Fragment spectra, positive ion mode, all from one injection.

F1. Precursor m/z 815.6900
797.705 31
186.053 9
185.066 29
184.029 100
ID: Tentative composition C47H94N2O6P+. What was isolated is the M+2 isotope of that ion. Retention time: 1384 s.

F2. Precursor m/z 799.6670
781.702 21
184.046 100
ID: Tentative composition C46H92N2O6P+. This scan alone may not settle the call. Retention time: 1351 s.

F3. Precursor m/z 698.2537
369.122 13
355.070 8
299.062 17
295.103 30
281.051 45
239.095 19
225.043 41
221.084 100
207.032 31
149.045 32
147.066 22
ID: By mass alone: 149.045 C5H9O5+, 147.066 C6H11O4+. Retention time: 1387 s.

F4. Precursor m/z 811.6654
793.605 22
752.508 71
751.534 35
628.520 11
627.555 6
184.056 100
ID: Tentative composition C47H92N2O6P+. This scan alone may not settle the call. Some main peaks are unassigned, so the spectrum may be mixed. Retention time: 1323 s.

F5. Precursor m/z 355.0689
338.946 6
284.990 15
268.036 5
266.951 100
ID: Reads as inorganic or metal-containing ion. Retention time: 1304 s.

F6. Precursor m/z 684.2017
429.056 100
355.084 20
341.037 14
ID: Reads as siloxane background ion. This scan alone may not settle the call. Retention time: 1299 s.

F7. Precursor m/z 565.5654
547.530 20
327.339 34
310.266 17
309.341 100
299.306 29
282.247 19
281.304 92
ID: The ion is C36H73N2O2+. This scan alone may not settle the call. Retention time: 1367 s.

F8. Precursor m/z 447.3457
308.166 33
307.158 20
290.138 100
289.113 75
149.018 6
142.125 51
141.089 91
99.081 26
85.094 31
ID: Likely formula C28H46O4 ([M+H]+, ion C28H47O4+). Some main peaks are unassigned, so the spectrum may be mixed. Retention time: 1320 s.

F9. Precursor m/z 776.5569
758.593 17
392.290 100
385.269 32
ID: Tentative composition C45H79NO7P+. This scan alone may not settle the call. Retention time: 1285 s.

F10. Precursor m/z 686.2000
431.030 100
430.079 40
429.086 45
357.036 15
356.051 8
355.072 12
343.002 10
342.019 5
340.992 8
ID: Reads as siloxane background ion. This scan alone may not settle the call. Retention time: 1299 s.

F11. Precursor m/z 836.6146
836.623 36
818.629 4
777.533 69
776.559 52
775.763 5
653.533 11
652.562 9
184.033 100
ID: Tentative composition C48H87NO8P+. This scan alone may not settle the call. Retention time: 1281 s.

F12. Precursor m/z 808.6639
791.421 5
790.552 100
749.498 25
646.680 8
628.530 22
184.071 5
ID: The ion is C48H90NO8+. This scan alone may not settle the call. Some main peaks are unassigned, so the spectrum may be mixed. Retention time: 1351 s.

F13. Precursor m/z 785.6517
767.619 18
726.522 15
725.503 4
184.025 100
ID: The ion is C45H90N2O6P+. This scan alone may not settle the call. Retention time: 1316 s.

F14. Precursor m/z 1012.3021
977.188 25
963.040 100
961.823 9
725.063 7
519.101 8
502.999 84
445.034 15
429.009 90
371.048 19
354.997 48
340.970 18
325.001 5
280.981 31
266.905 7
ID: Reads as siloxane background ion. This scan alone may not settle the call. Retention time: 1292 s.

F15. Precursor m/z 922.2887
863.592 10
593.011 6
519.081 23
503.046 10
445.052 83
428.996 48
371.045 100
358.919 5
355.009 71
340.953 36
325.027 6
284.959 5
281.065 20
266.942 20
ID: Reads as siloxane background ion. This scan alone may not settle the call. Retention time: 1337 s.

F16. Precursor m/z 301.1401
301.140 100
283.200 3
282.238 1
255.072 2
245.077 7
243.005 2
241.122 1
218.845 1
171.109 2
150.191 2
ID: The ion is C16H22NaO4+. Retention time: 1321 s.

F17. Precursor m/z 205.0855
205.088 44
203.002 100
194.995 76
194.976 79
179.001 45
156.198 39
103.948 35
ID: The ion is C12H13O3+. This scan alone may not settle the call. Retention time: 1361 s.

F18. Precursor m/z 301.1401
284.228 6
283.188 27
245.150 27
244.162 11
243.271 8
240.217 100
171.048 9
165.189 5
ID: The ion is C16H22NaO4+. This ion alone may not settle the call. Retention time: 1376 s.

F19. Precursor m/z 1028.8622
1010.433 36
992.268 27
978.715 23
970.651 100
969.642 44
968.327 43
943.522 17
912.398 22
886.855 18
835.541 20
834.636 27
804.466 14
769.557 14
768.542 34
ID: Tentative composition C67H114NO6+. Some main peaks are unassigned, so the spectrum may be mixed. Retention time: 1284 s.

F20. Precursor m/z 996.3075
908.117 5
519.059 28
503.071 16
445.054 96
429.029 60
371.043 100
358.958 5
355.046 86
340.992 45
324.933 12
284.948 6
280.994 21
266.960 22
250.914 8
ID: Reads as siloxane background ion. This scan alone may not settle the call. Retention time: 1378 s.

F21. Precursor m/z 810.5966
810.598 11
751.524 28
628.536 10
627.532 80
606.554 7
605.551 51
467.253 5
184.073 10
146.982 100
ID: The ion is C44H86NNaO8P+. This scan alone may not settle the call. Retention time: 1313 s.
Fragment ions: 146.982 C2H5NaO4P+; 467.253 C23H41NaO6P+; 605.551 C39H73O4+; 627.532 C39H72NaO4+ (loss of C5H14NO4P); 751.524 C41H77NaO8P+ (loss of C3H9N); 810.598 C44H86NNaO8P+ precursor

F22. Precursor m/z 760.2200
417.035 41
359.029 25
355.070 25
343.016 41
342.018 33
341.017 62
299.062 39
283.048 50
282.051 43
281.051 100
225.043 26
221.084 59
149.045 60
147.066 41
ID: By mass alone: 149.045 C5H9O5+, 147.066 C6H11O4+. Retention time: 1369 s.

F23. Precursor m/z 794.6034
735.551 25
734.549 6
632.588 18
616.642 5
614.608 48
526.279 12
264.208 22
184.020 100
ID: Tentative composition C46H85NO7P+. Retention time: 1286 s.

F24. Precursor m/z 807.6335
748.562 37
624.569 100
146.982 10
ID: A weak lead: SM 40:2;O2, C45H89N2O6P, [M+Na]+. Retention time: 1331 s.
Fragment ions: 146.982 C2H5NaO4P+; 624.569 C40H75NNaO2+ (loss of C5H14NO4P); 748.562 C42H80NNaO6P+ (loss of C3H9N)

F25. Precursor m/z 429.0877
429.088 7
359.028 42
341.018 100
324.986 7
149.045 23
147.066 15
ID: Reads as siloxane background ion. Retention time: 1301 s.

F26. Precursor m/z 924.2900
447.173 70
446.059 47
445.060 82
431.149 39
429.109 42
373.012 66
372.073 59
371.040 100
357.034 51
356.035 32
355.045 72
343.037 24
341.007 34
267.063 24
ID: Reads as siloxane background ion. This scan alone may not settle the call. Retention time: 1337 s.

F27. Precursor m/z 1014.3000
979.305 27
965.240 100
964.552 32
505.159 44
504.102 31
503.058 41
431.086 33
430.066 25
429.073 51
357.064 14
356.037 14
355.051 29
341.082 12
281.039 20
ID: Reads as siloxane background ion. This scan alone may not settle the call. Retention time: 1292 s.

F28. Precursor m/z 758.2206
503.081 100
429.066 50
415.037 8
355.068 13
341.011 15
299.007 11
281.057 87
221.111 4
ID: Reads as siloxane background ion. This scan alone may not settle the call. Retention time: 1369 s.

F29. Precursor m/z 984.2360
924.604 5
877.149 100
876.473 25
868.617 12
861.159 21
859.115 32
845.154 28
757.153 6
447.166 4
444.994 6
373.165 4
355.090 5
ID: Reads as siloxane background ion. This scan alone may not settle the call. Retention time: 1324 s.

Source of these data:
Species: Homo sapiens
MS platform: LTQ Velos ETD
Sample: material: cerebrospinal fluid; clinical group: reference population, no known metabolic disease; method: LC-MS/MS lipidomics, positive mode
Title: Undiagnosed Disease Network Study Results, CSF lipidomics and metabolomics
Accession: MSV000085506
